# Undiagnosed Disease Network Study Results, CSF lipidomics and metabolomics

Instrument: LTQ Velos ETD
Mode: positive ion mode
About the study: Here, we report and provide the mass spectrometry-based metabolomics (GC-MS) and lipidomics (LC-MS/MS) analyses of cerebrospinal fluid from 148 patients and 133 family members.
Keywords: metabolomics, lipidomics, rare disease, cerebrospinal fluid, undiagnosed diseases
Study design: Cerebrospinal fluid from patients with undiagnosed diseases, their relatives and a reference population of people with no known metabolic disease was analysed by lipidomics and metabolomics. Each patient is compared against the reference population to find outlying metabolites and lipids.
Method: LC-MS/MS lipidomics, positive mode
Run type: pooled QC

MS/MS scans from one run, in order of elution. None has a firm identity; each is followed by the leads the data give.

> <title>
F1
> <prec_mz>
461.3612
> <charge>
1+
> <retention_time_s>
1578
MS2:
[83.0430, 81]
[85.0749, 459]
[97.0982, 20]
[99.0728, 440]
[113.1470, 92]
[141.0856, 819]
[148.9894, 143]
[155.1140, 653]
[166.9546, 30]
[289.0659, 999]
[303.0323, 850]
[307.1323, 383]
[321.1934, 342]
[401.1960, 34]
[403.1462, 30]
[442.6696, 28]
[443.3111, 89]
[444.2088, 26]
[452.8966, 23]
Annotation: Tentative composition C29H49O4+. This ion alone may not settle the call. Some main peaks are unassigned, so the spectrum may be mixed.

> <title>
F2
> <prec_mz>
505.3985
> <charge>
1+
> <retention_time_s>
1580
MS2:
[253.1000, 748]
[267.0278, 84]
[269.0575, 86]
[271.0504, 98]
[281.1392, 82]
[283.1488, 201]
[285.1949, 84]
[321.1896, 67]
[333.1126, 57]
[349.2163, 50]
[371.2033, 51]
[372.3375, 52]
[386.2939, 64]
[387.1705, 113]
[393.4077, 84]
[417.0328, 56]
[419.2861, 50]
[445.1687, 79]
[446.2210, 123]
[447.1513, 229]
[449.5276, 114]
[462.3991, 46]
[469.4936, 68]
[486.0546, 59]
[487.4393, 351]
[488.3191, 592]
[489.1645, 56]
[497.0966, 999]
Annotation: Tentative composition C30H53N2O4+. This scan alone may not settle the call.

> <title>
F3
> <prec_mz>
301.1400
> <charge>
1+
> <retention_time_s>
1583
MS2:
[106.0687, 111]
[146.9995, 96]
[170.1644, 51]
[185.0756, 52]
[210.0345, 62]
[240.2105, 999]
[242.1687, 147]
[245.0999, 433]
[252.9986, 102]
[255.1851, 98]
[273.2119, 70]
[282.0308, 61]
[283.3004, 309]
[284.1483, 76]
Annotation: Ion formula C16H22NaO4+; adduct and structure open. This ion alone may not settle the call.

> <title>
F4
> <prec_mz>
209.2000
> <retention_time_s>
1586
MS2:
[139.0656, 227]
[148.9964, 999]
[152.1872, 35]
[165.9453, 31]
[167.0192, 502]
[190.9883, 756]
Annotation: Tentative composition C13H25N2+. This scan alone may not settle the call. Some main peaks are unassigned, so the spectrum may be mixed.

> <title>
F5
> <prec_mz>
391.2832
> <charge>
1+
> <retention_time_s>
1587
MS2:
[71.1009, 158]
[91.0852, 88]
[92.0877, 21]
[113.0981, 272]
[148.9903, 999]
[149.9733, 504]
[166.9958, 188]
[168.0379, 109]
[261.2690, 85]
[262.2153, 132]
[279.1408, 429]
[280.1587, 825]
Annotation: Tentative composition C24H39O4+. This scan alone may not settle the call. Some main peaks are unassigned, so the spectrum may be mixed.

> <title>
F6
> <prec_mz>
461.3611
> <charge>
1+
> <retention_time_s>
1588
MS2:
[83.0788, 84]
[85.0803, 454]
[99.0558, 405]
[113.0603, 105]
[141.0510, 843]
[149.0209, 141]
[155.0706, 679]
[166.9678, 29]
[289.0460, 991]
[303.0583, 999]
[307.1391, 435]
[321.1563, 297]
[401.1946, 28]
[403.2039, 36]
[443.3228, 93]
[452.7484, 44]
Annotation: Tentative composition C29H49O4+. This scan alone may not settle the call. Some main peaks are unassigned, so the spectrum may be mixed.

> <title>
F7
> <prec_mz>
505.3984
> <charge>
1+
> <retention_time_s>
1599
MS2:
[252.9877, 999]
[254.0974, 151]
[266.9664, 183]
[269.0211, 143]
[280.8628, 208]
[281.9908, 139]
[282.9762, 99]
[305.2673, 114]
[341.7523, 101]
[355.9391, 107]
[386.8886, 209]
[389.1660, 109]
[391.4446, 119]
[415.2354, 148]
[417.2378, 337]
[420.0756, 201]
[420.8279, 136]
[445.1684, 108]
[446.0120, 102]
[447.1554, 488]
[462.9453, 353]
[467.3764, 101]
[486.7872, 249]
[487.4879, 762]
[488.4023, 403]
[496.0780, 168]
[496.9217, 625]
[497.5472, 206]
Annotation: Tentative composition C30H53N2O4+. This scan alone may not settle the call. Some main peaks are unassigned, so the spectrum may be mixed.

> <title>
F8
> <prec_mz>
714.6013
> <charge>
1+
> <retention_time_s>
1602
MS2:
[123.1165, 351] C9H15+
[186.0231, 47]
[194.0597, 47] C13H8NO+
[214.9717, 54]
[226.9685, 60]
[255.2333, 60]
[272.2574, 49] C16H34NO2+
[283.2624, 168] C18H35O2+
[297.2786, 141] C19H37O2+
[311.2345, 51]
[312.2891, 999] C19H38NO2+
[313.2928, 225]
[325.3088, 133] C21H41O2+
[355.9228, 43]
[394.3672, 65] C25H48NO2+
[414.3850, 58]
[441.3215, 72]
[468.4070, 82]
[505.0089, 48]
[566.1654, 51]
[577.0924, 50]
[606.9747, 56]
[674.4809, 44]
[707.5302, 49]
Annotation: Tentative composition C45H80NO5+. (p = 0.55)

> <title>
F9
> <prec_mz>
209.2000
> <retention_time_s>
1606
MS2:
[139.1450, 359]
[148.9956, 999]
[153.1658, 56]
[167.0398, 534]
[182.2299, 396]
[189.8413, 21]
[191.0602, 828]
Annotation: Tentative composition C13H25N2+. This scan alone may not settle the call. Some main peaks are unassigned, so the spectrum may be mixed.

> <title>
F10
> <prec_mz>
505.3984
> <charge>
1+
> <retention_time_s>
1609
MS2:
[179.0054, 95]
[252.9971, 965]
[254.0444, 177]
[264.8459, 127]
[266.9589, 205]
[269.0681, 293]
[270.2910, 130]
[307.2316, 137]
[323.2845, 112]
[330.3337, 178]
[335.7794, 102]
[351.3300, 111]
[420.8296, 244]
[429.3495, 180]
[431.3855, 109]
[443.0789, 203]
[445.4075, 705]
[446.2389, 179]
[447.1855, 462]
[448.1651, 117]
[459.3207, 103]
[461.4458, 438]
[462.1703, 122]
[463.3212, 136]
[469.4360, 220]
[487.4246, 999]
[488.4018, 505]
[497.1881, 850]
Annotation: Tentative composition C30H53N2O4+. This scan alone may not settle the call.

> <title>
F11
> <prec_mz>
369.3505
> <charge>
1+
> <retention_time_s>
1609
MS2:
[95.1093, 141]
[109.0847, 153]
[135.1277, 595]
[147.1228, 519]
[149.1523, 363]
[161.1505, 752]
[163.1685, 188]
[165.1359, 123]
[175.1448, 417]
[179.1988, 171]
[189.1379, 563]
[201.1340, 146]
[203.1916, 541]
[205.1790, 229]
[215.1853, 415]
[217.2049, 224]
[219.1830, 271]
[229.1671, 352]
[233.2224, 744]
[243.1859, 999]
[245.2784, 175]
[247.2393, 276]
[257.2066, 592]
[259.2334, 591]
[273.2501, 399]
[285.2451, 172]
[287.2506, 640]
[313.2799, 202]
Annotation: Ion formula C27H45+; adduct and structure open. This scan alone may not settle the call. Some main peaks are unassigned, so the spectrum may be mixed.

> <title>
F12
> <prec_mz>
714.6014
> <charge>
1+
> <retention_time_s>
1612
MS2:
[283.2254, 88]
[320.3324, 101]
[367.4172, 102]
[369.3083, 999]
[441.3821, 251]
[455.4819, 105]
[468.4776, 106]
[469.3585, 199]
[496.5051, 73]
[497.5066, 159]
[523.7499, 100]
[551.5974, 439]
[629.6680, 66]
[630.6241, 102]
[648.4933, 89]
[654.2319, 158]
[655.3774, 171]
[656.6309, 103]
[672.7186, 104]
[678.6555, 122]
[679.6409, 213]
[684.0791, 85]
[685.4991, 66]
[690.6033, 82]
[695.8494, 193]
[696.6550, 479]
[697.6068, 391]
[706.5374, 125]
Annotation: Tentative composition C45H80NO5+. This scan alone may not settle the call.

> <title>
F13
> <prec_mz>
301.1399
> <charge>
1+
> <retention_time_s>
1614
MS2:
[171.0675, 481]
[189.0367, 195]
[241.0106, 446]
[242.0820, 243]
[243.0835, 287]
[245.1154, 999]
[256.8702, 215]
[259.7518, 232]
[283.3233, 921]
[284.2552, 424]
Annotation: Likely formula C16H22O4 ([M+Na]+, ion C16H22NaO4+).

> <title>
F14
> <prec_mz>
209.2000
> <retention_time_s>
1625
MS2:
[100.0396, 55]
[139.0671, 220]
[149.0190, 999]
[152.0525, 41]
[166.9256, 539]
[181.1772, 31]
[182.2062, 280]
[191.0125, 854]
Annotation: Tentative composition C13H25N2+. This scan alone may not settle the call. Some main peaks are unassigned, so the spectrum may be mixed.

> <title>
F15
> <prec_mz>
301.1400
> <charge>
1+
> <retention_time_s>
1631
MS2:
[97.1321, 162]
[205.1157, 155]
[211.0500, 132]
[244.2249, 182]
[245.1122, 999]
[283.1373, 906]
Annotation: Tentative composition C16H22NaO4+.

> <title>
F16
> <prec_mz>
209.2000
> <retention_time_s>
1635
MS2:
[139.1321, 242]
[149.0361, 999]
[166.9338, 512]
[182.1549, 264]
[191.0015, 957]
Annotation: Tentative composition C13H25N2+. This scan alone may not settle the call. Some main peaks are unassigned, so the spectrum may be mixed.

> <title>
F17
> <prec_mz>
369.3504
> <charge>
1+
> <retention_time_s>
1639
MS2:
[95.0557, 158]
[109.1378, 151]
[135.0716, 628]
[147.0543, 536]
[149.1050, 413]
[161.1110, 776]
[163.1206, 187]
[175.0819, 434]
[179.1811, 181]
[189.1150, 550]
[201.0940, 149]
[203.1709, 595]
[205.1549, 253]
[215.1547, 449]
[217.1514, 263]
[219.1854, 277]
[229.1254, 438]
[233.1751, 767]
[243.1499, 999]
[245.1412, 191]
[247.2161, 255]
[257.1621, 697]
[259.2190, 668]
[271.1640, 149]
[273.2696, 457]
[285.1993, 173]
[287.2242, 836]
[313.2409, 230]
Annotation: Ion formula C27H45+; adduct and structure open. This scan alone may not settle the call. Some main peaks are unassigned, so the spectrum may be mixed.

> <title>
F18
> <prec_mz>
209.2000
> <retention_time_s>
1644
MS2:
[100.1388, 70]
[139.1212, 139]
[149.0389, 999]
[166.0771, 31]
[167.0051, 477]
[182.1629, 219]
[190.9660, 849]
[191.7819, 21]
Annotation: Tentative composition C13H25N2+. This scan alone may not settle the call. Some main peaks are unassigned, so the spectrum may be mixed.

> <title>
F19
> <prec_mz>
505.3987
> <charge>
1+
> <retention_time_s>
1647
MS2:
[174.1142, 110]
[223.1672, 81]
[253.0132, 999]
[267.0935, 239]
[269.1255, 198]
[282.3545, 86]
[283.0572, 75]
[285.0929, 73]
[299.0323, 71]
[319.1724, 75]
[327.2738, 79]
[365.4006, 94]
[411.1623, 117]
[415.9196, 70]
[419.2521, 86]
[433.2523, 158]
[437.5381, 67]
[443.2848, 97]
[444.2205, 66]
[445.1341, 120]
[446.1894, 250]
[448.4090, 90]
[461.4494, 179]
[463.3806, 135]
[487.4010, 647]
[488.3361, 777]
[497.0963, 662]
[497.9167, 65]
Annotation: Tentative composition C30H53N2O4+. This scan alone may not settle the call. Some main peaks are unassigned, so the spectrum may be mixed.
